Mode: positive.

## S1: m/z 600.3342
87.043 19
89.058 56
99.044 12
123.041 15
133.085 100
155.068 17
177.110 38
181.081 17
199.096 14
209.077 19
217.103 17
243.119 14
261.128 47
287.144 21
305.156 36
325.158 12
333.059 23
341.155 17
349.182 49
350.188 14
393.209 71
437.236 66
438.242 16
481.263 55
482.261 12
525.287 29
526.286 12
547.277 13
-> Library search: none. No confident formula. Fragments with one fitting formula: 99.044 C5H7O2+, 89.058 C4H9O2+, 87.043 C4H7O2+. Commonly read as 89.058 (polyethylene glycol unit), though other structures fit. Eluted at 4.3 min.

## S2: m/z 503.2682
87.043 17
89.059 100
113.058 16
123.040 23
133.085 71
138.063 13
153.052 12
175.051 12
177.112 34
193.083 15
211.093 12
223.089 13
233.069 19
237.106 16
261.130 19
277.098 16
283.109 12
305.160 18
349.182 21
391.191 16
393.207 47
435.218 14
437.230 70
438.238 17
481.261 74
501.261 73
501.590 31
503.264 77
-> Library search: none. No confident formula. Fragments with one fitting formula: 89.059 C4H9O2+, 87.043 C4H7O2+. Commonly read as 89.059 (polyethylene glycol unit), though other structures fit. Eluted at 4.6 min.

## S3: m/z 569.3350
73.027 10 C3H5O2+
83.049 5 C5H7O+
87.044 24 C4H7O2+
89.059 77 C4H9O2+
95.048 14 C6H7O+
99.043 6 C5H7O2+
111.041 6
113.058 9 C6H9O2+
123.041 7
123.080 7
133.085 100 C6H13O3+
137.057 14
155.068 7 C8H11O3+
171.032 5
177.110 20 C8H17O4+
181.081 13
183.060 5
183.101 7 C10H15O3+
199.093 5
209.077 8
223.093 6 C12H15O4+
237.108 6
251.089 5 C13H15O5+
267.120 9 C14H19O5+
311.147 8 C16H23O6+
323.147 7 C17H23O6+
481.262 12
525.284 11
-> Best ion formula, uncertain: C30H49O10+. This scan alone may not settle the call. Estimated probability 0.68. Eluted at 4.7 min.

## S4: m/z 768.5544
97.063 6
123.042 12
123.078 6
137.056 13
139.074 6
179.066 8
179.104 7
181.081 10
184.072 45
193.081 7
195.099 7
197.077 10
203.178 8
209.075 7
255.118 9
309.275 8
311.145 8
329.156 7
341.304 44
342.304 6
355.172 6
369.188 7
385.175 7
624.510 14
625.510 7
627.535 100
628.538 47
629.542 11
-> Composition C43H79NO8P+; not identified further. Eluted at 8.9 min.

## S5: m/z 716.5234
95.085 7 C7H11+
123.039 11
123.080 7
137.055 11
181.083 8
184.072 41 C5H15NO4P+
193.082 7
195.098 5
197.079 13
209.077 10
211.093 6 C11H15O4+
223.095 7 C12H15O4+
237.108 8
239.236 8 C16H31O+
251.121 6
255.120 12
267.117 6
323.147 6
329.156 12
341.160 6
369.187 7
385.182 7
397.180 6
399.199 7
415.193 8
575.503 100
576.506 42
577.514 19 C37H69O4+
-> Composition C39H75NO8P+; not identified further. Likely class: Glycerophospholipids. Estimated probability 0.99. Eluted at 9.7 min.

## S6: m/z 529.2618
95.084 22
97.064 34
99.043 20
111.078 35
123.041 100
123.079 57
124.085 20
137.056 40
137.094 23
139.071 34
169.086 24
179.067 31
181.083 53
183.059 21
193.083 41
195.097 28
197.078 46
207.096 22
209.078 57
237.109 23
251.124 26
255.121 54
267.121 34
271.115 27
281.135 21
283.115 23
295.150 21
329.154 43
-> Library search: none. No confident formula. Eluted at 10.6 min.

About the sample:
Study organism: Homo sapiens
Mass spectrometer: maXis
This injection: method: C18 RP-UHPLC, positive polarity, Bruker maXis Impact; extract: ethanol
Dataset: CIAO C18-LC-MS/MS Positive Polarity
